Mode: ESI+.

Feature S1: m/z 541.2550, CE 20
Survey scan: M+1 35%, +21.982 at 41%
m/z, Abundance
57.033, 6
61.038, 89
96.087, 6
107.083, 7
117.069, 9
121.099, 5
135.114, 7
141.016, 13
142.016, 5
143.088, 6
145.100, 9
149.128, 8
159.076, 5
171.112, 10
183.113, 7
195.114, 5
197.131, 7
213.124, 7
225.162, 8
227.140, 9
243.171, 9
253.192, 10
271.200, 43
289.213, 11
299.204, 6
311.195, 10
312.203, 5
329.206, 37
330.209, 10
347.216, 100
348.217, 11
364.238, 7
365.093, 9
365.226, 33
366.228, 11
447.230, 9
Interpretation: Tentative composition C27H41O11+. A better scan would help confirm this. Some main peaks are unassigned, so the spectrum may be mixed. Observed at 9.4 min.

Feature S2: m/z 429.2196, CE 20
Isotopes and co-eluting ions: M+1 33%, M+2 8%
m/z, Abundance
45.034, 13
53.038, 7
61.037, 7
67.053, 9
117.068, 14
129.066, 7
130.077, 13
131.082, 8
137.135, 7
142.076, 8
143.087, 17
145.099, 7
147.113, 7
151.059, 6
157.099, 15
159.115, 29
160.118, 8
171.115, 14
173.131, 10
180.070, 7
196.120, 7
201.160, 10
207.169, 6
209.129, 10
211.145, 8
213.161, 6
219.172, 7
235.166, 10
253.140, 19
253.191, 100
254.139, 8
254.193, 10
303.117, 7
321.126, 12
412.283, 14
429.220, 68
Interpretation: Tentative composition C25H33O6+. A better scan would help confirm this. Observed at 9.4 min.

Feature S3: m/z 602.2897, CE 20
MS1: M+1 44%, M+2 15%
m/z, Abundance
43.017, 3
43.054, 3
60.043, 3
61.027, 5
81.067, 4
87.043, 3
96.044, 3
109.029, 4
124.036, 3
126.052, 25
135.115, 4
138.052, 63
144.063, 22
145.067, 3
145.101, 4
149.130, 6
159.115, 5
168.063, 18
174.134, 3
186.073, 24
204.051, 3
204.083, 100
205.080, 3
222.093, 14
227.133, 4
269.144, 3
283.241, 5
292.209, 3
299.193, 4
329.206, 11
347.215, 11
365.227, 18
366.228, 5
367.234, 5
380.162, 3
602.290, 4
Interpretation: Tentative composition C29H48NO10S+. Observed at 9.4 min.
Peak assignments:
- 602.290 C29H48NO10S+ precursor
- 365.227 C21H33O5+
- 329.206 C21H29O3+
- 204.083 C12H14NS+
- 168.063 C8H10NO3+
- 159.115 C12H15+
- 145.101 C11H13+
- 144.063 C6H10NO3+
- 135.115 C10H15+
- 109.029 C6H5O2+
- 61.027 C2H5O2+

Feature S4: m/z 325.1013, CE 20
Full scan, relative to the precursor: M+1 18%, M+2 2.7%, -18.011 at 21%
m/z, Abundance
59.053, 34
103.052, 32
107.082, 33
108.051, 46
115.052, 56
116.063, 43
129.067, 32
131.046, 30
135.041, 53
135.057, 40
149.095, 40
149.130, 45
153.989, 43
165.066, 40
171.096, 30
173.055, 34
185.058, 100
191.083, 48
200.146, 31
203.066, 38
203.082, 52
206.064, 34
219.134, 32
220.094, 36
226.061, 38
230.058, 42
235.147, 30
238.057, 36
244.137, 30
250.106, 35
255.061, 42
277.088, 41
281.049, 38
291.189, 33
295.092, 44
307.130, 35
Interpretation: Tentative composition C19H17O5+. A better scan would help confirm this. Some main peaks are unassigned, so the spectrum may be mixed. Observed at 9.4 min.

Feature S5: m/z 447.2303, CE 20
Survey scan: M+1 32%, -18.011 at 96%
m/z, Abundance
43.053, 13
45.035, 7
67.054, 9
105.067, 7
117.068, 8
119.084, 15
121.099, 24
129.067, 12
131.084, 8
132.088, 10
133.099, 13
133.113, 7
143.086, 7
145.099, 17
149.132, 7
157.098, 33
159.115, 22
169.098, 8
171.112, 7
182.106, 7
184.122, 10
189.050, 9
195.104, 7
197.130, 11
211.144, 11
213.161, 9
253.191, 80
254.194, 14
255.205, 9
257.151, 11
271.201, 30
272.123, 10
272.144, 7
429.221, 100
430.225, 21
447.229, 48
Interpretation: Composition C25H35O7+; not identified further. A better scan would help confirm this. Observed at 9.4 min.
Peak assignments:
- 429.221 C25H33O6+
- 257.151 C17H21O2+
- 253.191 C19H25+
- 213.161 C16H21+
- 197.130 C15H17+
- 169.098 C13H13+
- 159.115 C12H15+
- 149.132 C11H17+
- 145.099 C11H13+
- 143.086 C11H11+
- 133.099 C10H13+
- 131.084 C10H11+
- 121.099 C9H13+
- 119.084 C9H11+
- 117.068 C9H9+
- 105.067 C8H9+
- 67.054 C5H7+
- 43.053 C3H7+

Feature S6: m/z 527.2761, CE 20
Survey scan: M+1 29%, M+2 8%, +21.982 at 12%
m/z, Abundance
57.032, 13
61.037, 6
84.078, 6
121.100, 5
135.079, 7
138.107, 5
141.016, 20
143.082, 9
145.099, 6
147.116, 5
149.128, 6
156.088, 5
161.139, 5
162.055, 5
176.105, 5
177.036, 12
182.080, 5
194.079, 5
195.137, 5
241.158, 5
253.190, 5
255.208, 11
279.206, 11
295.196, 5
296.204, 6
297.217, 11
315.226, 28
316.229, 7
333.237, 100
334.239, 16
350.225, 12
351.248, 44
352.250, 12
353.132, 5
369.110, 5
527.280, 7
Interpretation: Ion C27H43O10+, likely [M+H]+ of C27H42O10; structure open. A better scan would help confirm this. Observed at 9.4 min.
Peak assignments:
- 527.280 C27H43O10+ precursor
- 351.248 C21H35O4+
- 333.237 C21H33O3+
- 297.217 C21H29O+
- 279.206 C21H27+
- 255.208 C19H27+
- 241.158 C17H21O+
- 195.137 C12H19O2+
- 147.116 C11H15+
- 145.099 C11H13+
- 141.016 C6H5O4+
- 135.079 C9H11O+
- 121.100 C9H13+
- 57.032 C3H5O+
Candidates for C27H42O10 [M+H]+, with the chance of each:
- CC12CC(=O)C3C(CCC4CC(OC5OC(C(=O)O)C(O)C(O)C5O)CCC43C)C1CCC2C(O)CO: 0.15
- other: 0.85

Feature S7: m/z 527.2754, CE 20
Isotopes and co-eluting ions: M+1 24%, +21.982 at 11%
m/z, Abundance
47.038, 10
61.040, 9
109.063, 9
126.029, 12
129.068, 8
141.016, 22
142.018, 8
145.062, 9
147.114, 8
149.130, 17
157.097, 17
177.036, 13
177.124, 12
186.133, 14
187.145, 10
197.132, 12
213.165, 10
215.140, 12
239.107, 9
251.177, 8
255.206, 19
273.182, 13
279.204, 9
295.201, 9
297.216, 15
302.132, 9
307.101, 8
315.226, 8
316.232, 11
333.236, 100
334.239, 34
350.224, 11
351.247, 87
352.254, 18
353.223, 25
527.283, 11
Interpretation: Tentative composition C27H43O10+. A better scan would help confirm this. Some main peaks are unassigned, so the spectrum may be mixed. Observed at 9.4 min.

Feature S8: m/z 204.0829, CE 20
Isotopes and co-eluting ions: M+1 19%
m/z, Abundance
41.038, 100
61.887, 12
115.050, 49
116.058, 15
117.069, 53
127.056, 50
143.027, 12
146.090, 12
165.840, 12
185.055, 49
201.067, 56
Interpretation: By mass alone: 146.090 C5H12N3O2+, 41.038 C3H5+. No formula scored well. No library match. Observed at 9.4 min.

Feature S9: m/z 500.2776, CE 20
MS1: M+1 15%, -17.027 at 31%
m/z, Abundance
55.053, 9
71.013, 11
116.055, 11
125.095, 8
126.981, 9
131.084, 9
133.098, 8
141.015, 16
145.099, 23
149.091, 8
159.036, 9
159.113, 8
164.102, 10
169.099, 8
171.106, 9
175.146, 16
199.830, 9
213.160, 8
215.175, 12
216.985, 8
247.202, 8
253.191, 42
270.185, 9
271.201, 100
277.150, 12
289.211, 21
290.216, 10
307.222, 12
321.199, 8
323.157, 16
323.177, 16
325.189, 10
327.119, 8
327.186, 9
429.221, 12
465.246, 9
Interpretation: Tentative composition C25H42NO9+. Another ion of the same compound would help confirm this. Observed at 9.4 min.
Peak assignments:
- 465.246 C25H37O8+
- 429.221 C25H33O6+
- 307.222 C19H31O3+
- 289.211 C19H29O2+
- 270.185 C18H24NO+
- 253.191 C19H25+
- 247.202 C17H27O+
- 175.146 C13H19+
- 169.099 C13H13+
- 145.099 C11H13+
- 131.084 C10H11+
- 125.095 C8H13O+
- 71.013 C3H3O2+
- 55.053 C4H7+

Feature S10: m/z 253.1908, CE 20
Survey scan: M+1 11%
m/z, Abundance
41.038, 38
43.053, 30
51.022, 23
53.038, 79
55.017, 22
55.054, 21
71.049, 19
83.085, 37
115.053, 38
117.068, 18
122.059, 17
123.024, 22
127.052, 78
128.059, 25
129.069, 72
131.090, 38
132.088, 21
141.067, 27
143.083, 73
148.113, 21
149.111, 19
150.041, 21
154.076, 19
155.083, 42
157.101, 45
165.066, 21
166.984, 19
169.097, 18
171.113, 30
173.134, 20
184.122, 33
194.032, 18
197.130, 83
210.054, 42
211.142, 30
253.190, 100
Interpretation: Precursor loses C4H8 to 197.130. By mass alone: 83.085 C6H11+, 55.054 C4H7+, 55.017 C3H3O+, 43.053 C3H7+, 41.038 C3H5+. Candidate ion formulas, none certain: C19H25+, score 0.20; C14H25N2O2+, score 0.08. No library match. Observed at 9.4 min.

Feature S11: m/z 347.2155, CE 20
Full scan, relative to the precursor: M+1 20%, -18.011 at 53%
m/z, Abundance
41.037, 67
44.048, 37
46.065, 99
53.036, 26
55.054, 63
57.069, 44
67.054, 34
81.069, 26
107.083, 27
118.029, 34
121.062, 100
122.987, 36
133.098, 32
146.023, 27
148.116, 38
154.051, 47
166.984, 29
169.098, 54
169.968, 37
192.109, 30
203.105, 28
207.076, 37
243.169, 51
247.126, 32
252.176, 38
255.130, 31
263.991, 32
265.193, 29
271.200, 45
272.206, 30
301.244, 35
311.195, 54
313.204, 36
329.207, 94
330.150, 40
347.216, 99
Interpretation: Precursor loses H2O to 329.207, 2 H2O to 311.195. Candidate ion formulas, none certain: C16H31N2O6+, score 0.63. The first would be C16H30N2O6 as [M+H]+. Assuming C16H31N2O6+: fragment formulas: 329.207 C16H29N2O5+, 311.195 C16H27N2O4+, 271.200 C14H27N2O3+, 247.126 C10H19N2O5+, 243.169 C12H23N2O3+, 203.105 C13H15O2+, 169.098 C13H13+, 154.051 C7H8NO3+, 133.098 C5H13N2O2+, 121.062 C3H9N2O3+, 118.029 C7H4NO+, 107.083 C8H11+, 81.069 C6H9+, 67.054 C5H7+, 57.069 C4H9+, 55.054 C4H7+, 46.065 C2H8N+, 44.048 C2H6N+, 41.037 C3H5+. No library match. Observed at 9.4 min.

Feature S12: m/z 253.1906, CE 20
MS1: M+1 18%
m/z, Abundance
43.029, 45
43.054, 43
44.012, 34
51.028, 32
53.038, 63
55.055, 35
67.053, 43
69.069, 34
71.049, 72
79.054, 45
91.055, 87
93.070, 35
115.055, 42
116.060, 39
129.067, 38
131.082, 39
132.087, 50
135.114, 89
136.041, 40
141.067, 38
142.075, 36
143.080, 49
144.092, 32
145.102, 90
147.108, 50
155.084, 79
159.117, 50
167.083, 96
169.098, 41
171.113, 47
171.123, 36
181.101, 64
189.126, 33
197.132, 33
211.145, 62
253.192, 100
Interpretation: Tentative composition C19H25+. Another ion of the same compound would help confirm this. Observed at 9.4 min.
Peak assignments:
- 253.192 C19H25+ precursor
- 211.145 C16H19+
- 197.132 C15H17+
- 181.101 C14H13+
- 167.083 C13H11+
- 159.117 C12H15+
- 155.084 C12H11+
- 145.102 C11H13+
- 135.114 C10H15+
- 115.055 C9H7+
- 93.070 C7H9+
- 91.055 C7H7+
- 79.054 C6H7+
- 69.069 C5H9+
- 67.053 C5H7+
- 55.055 C4H7+
- 53.038 C4H5+
- 43.054 C3H7+

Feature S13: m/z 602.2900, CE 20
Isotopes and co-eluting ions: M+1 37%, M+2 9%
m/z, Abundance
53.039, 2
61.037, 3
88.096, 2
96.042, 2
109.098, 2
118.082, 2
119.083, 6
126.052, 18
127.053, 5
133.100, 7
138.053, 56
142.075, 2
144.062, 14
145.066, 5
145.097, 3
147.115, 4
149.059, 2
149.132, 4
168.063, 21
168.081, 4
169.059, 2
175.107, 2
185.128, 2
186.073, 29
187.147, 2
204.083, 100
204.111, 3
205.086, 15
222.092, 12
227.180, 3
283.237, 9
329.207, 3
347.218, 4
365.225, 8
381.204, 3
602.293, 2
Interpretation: Tentative composition C29H48NO10S+. Observed at 9.4 min.
Peak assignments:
- 602.293 C29H48NO10S+ precursor
- 347.218 C21H31O4+
- 186.073 C8H12NO4+
- 168.063 C8H10NO3+
- 147.115 C11H15+
- 138.053 C7H8NO2+
- 133.100 C10H13+
- 119.083 C9H11+

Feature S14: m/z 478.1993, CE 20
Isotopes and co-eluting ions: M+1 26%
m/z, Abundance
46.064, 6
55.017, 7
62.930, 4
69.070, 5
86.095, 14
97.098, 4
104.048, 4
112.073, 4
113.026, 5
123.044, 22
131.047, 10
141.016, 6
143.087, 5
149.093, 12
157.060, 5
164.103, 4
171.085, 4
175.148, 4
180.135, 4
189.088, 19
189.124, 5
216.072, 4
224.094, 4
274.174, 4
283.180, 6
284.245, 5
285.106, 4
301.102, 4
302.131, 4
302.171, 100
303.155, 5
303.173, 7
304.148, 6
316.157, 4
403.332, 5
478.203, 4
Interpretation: Ion C24H32NO9+, likely [M+H]+ of C24H31NO9; structure open. A better scan would help confirm this. Observed at 9.4 min.
Peak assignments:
- 478.203 C24H32NO9+ precursor
- 303.155 C18H23O4+
- 216.072 C5H14NO8+
- 189.124 C13H17O+
- 175.148 C13H19+
- 149.093 C10H13O+
- 143.087 C11H11+
- 141.016 C6H5O4+
- 131.047 C9H7O+
- 123.044 C7H7O2+
- 112.073 C6H10NO+
- 86.095 C5H12N+
- 69.070 C5H9+
- 55.017 C3H3O+
- 46.064 C2H8N+

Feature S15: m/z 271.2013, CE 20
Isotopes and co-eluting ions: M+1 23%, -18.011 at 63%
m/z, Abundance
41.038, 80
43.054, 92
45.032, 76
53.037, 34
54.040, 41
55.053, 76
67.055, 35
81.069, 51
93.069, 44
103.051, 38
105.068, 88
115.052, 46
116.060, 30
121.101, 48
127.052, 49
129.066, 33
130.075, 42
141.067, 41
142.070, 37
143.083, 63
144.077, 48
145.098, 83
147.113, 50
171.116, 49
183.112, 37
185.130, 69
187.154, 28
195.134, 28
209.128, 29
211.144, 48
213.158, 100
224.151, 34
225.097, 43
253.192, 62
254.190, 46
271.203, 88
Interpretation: Composition C19H27O+; not identified further. A better scan would help confirm this. Observed at 9.4 min.

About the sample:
Organism or sample type: Homo sapiens
MS platform: Bruker TIMS tof MS
Study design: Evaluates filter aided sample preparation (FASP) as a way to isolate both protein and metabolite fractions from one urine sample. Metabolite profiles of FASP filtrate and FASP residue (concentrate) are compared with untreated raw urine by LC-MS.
Extract: untreated raw urine
Material: urine
Sample metadata: sample source: Urine; chromatography: Reversed phase; Bruker Intensity Solo 1.8 C18-2 (2.1 × 100 mm 1.8 μm 90 Å)
Dataset: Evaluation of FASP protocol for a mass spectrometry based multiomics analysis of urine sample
